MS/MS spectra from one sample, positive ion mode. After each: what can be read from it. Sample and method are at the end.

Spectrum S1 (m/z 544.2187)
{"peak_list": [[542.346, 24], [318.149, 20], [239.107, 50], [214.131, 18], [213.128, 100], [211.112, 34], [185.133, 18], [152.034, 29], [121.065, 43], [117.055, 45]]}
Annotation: By mass alone: 121.065 C8H9O+, 117.055 C5H9O3+. tR 11.2 min.

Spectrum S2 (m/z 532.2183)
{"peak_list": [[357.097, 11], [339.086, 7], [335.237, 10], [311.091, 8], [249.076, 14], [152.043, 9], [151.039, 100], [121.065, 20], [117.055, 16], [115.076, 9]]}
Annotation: Candidate ion formulas, none certain: C27H34NO10+ 0.65. Assuming C27H34NO10+: peaks explained: 357.097 C19H17O7+, 339.086 C19H15O6+, 335.237 C24H31O+, 311.091 C18H15O5+, 249.076 C13H13O5+, 151.039 C8H7O3+, 121.065 C8H9O+, 117.055 C5H9O3+, 115.076 C6H11O2+. tR 11.2 min.

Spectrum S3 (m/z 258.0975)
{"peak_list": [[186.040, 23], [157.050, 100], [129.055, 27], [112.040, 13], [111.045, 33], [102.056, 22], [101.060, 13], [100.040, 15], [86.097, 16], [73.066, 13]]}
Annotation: Candidate ion formulas, none certain: C11H16NO6+ 0.84. The first would be C11H15NO6 as [M+H]+. Assuming C11H16NO6+: assigned ions: 186.040 C7H8NO5+, 157.050 C7H9O4+, 129.055 C6H9O3+, 112.040 C5H6NO2+, 111.045 C6H7O2+, 102.056 C4H8NO2+, 101.060 C5H9O2+, 100.040 C4H6NO2+, 86.097 C5H12N+, 73.066 C4H9O+. Losses from the precursor: C5H7NO3 to 129.055, C6H10O4 to 112.040. tR 11.2 min.

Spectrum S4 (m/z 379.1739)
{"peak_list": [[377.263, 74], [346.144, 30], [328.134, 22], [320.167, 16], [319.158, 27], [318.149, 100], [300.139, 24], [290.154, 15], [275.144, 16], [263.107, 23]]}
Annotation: Reads as metal adduct ion. Estimated probability 0.51. tR 11.2 min.

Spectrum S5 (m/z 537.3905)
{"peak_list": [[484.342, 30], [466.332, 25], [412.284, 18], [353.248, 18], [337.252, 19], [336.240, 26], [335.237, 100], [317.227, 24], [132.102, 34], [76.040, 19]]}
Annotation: Likely formula C30H49NO6 ([M+NH4]+, ion C30H53N2O6+). tR 11.2 min.

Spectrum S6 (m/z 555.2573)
{"peak_list": [[555.256, 100, "C29H40NaO9+ precursor"], [337.141, 11], [229.080, 9], [228.086, 5], [227.083, 53], [173.096, 13, "C12H13O+"], [145.086, 8, "C7H13O3+"], [135.081, 13, "C9H11O+"], [117.055, 12, "C5H9O3+"], [101.060, 7, "C5H9O2+"]]}
Annotation: Likely formula C29H40O9 ([M+Na]+, ion C29H40NaO9+). A better scan would help confirm this. Estimated probability 0.73. tR 11.2 min.

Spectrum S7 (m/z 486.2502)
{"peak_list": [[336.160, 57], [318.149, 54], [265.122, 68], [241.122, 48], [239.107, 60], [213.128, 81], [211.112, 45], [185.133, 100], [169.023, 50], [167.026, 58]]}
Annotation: No confident match or formula. tR 11.2 min.

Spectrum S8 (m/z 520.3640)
{"peak_list": [[336.240, 30], [335.237, 100], [317.226, 38], [265.122, 32, "C18H17O2+"], [227.143, 30, "C16H19O+"], [213.128, 19, "C15H17O+"], [209.133, 24, "C16H17+"], [185.133, 26, "C14H17+"], [132.102, 50, "C6H14NO2+"], [76.040, 41, "C2H6NO2+"]]}
Annotation: Tentative composition C30H50NO6+. This ion alone may not settle the call. Estimated probability 0.76. tR 11.2 min.

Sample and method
Species: Fusarium fujikuroi
Acquired on: Q Exactive
Study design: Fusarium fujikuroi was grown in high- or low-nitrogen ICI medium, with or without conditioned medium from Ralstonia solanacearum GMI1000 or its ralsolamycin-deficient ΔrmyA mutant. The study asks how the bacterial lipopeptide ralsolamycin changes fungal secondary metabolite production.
Material: culture extract
Medium: low-nitrogen ICI medium (6 mM NH4NO3)
Treatment: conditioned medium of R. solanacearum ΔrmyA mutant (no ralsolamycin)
Dataset: Fusarium
